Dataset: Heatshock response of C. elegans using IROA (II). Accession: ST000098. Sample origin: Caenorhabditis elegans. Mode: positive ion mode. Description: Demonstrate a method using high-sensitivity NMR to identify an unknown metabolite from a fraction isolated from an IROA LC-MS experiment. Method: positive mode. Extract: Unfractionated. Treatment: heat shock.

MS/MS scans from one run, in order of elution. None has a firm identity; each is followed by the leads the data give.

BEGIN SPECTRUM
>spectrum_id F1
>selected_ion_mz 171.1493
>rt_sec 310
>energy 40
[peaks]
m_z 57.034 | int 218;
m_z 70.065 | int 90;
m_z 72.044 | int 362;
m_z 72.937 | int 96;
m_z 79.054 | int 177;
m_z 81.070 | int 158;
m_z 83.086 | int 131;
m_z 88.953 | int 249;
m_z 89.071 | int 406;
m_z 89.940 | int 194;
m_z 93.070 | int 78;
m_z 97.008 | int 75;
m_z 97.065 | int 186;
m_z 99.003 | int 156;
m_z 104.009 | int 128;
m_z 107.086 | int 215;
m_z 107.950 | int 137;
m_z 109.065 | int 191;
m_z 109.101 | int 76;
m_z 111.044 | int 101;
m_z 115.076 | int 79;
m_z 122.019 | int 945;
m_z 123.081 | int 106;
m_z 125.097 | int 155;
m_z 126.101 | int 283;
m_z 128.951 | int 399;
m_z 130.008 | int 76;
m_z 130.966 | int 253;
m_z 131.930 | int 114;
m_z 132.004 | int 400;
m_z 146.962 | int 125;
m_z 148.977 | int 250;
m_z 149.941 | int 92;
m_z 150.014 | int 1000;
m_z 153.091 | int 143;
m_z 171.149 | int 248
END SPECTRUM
Ion formula probably C9H19N2O+. The call may need more than this one scan. Some main peaks are unassigned, so the spectrum may be mixed. The spectrum may be mixed.

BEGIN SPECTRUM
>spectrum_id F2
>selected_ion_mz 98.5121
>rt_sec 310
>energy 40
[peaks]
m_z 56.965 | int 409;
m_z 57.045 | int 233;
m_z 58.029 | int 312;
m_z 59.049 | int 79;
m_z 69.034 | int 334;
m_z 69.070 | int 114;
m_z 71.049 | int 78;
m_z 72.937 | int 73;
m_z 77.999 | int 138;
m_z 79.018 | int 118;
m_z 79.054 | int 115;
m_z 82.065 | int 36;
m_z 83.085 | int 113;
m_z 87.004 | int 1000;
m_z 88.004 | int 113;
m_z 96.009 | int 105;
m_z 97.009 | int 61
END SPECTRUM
Not annotated.

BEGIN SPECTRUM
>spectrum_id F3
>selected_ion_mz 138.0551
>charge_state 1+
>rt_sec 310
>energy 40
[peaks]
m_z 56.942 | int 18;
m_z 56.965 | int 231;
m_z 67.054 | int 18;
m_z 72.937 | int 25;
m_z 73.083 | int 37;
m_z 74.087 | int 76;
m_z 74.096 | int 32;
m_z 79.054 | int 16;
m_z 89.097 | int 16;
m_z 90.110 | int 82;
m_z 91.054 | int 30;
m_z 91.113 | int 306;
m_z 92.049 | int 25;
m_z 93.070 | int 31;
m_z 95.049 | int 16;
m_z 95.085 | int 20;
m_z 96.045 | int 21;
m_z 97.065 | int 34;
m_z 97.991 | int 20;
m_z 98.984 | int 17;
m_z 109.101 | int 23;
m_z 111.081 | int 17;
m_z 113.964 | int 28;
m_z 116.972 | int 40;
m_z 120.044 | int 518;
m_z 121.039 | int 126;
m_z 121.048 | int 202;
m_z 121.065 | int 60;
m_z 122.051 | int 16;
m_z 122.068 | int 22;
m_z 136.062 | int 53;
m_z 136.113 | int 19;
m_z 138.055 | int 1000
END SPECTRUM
Precursor loses H2O to 120.044. By mass alone: 91.054 C7H7+.

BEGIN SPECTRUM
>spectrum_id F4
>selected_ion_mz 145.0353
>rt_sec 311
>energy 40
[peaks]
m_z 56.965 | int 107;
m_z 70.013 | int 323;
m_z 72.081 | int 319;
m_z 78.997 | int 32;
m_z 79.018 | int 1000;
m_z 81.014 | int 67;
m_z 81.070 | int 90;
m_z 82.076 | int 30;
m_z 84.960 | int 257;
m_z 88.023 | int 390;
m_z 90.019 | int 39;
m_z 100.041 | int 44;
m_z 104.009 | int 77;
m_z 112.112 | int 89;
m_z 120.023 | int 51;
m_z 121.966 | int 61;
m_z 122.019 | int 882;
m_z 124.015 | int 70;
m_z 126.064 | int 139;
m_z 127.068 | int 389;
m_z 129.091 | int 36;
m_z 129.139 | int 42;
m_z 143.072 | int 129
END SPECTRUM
By mass alone: 79.018 C5H3O+.

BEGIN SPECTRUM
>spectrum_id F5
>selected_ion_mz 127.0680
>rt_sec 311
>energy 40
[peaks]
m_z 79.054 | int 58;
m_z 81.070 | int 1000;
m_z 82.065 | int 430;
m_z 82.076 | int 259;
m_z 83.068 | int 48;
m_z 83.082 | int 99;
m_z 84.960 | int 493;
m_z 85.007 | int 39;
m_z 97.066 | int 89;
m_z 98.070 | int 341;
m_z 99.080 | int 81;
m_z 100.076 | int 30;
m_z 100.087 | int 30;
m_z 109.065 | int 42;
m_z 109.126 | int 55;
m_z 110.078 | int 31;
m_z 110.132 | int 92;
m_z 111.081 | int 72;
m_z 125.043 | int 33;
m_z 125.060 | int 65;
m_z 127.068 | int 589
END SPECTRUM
No confident match or formula. The spectrum may be mixed.

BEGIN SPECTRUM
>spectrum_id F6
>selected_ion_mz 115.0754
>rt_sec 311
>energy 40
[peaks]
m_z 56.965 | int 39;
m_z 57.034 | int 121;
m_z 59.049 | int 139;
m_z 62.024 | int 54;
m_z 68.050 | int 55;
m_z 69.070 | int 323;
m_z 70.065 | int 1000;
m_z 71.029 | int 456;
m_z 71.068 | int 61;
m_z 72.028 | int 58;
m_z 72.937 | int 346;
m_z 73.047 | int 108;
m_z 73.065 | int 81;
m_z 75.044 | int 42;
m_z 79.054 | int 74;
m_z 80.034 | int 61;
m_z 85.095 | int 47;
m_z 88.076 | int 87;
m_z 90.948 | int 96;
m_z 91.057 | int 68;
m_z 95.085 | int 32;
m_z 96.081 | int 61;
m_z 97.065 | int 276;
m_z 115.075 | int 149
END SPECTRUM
Precursor loses H2O to 97.065, CH2O2 to 69.070. By mass alone: 97.065 C6H9O+, 73.065 C4H9O+, 70.065 C4H8N+, 69.070 C5H9+, 68.050 C4H6N+, 59.049 C3H7O+, 57.034 C3H5O+. Commonly read as 70.065 (proline immonium), though other structures fit.

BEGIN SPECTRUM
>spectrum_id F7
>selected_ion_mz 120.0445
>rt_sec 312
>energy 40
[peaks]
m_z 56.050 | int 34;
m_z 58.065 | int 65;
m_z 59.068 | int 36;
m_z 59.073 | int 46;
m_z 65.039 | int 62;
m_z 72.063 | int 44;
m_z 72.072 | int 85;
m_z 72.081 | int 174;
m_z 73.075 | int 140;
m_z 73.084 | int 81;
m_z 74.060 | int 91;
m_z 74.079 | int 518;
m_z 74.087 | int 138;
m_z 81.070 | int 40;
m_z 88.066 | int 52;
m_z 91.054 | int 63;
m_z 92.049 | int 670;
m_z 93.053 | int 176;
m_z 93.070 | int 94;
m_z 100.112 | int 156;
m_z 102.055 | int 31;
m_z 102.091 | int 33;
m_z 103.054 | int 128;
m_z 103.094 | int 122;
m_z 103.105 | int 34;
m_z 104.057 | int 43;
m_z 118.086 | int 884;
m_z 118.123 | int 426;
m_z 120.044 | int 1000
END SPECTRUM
Precursor loses CO to 92.049. By mass alone: 92.049 C6H6N+, 65.039 C5H5+, 58.065 C3H8N+. The spectrum may be mixed.

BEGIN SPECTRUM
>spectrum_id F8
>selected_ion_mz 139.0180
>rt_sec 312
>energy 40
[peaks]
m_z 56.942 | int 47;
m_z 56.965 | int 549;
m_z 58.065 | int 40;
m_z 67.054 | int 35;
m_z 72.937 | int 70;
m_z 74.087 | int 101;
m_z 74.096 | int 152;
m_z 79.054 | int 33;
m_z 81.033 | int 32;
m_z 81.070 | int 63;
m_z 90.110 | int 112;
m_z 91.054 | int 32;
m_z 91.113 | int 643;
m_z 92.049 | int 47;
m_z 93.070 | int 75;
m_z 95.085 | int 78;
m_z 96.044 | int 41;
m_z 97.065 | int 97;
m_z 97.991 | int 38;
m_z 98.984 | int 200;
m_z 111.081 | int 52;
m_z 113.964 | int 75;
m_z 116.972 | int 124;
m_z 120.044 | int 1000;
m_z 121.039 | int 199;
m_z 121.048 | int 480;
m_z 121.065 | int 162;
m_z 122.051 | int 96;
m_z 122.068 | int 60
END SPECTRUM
No annotation. The spectrum may be mixed.

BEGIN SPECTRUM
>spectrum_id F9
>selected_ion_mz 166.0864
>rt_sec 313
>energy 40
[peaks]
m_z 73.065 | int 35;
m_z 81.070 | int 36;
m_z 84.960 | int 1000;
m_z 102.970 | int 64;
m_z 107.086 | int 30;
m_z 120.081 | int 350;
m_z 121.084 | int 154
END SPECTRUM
Precursor loses CH2O2 to 120.081. By mass alone: 120.081 C8H10N+. Commonly read as 120.081 (phenylalanine immonium), though other structures fit.

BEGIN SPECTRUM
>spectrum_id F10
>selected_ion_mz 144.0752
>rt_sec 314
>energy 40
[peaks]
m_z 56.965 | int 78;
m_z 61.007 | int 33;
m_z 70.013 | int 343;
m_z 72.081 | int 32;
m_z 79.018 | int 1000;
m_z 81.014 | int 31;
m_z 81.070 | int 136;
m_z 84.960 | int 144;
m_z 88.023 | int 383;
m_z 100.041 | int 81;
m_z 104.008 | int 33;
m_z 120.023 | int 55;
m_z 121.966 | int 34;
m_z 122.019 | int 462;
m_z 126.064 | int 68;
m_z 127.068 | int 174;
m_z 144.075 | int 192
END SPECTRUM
No annotation.

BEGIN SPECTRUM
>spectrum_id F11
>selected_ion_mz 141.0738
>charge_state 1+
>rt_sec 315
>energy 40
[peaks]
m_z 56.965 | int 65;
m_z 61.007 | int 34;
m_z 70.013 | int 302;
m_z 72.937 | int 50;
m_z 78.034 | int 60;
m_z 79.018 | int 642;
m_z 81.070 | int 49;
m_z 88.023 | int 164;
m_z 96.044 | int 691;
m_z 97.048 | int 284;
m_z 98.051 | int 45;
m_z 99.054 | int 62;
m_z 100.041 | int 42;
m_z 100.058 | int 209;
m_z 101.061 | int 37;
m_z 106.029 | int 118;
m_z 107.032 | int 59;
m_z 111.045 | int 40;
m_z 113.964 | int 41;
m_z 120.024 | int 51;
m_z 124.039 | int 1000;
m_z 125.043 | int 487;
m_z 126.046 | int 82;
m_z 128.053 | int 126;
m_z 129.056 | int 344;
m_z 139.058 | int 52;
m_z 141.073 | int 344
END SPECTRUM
No annotation.

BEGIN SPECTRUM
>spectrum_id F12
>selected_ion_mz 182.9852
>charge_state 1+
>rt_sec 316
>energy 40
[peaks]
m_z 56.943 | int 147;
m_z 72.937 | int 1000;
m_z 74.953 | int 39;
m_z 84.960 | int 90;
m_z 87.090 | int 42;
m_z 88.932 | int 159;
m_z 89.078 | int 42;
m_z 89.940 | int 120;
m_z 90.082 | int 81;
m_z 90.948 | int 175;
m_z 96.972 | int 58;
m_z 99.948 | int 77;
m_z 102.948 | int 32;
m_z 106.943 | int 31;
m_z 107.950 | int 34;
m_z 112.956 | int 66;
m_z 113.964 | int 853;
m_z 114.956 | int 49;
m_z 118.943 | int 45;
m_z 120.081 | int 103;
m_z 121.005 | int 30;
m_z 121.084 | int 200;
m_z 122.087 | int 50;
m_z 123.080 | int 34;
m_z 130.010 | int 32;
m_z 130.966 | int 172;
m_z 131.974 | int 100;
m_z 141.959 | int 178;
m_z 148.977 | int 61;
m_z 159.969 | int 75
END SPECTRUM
Reads as inorganic or metal-containing ion. Estimated probability 0.80.

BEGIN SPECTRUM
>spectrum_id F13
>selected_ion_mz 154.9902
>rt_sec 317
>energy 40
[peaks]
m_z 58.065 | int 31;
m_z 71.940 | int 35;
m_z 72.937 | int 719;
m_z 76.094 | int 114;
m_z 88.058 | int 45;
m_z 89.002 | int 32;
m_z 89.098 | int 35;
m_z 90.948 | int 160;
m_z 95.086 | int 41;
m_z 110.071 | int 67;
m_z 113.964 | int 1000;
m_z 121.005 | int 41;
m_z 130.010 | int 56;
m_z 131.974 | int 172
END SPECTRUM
Reads as inorganic or metal-containing ion. Estimated probability 0.80.

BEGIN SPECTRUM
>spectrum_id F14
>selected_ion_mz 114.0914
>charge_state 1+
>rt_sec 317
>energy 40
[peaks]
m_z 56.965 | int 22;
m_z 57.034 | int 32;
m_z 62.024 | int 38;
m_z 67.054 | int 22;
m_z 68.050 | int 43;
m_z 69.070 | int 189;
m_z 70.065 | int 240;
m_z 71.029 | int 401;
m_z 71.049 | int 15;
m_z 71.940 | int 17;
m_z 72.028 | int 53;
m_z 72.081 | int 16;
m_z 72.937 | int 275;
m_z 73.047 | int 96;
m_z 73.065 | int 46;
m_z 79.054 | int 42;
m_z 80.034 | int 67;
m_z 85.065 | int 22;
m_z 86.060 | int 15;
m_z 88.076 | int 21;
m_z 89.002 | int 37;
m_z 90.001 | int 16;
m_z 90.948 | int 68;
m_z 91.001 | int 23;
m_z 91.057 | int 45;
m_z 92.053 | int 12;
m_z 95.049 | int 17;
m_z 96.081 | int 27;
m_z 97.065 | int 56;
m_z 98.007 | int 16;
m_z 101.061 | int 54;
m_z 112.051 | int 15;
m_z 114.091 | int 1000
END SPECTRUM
The ion is C6H12NO+. The spectrum may be mixed.

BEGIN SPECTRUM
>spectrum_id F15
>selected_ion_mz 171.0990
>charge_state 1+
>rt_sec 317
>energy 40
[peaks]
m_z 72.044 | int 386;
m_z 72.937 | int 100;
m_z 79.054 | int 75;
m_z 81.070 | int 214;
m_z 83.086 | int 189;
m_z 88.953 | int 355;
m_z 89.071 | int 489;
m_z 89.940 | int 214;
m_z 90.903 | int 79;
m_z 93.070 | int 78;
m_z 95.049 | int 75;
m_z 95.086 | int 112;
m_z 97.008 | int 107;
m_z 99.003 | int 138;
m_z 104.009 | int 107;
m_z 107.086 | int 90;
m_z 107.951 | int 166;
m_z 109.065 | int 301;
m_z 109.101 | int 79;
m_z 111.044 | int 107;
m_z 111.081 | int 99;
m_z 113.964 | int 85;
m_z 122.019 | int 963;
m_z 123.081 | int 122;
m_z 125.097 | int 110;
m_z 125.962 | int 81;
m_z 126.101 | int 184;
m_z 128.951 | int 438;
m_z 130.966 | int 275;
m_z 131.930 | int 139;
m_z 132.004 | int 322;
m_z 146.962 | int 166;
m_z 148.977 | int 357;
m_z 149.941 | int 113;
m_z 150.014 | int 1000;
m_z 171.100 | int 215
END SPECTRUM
By mass alone: 111.044 C6H7O2+, 95.049 C6H7O+.

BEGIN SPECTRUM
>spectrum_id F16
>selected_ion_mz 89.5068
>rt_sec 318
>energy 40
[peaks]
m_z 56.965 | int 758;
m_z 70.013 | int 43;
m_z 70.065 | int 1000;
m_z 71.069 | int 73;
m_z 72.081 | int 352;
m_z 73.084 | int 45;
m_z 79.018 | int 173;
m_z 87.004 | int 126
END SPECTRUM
Unassigned. The spectrum may be mixed.
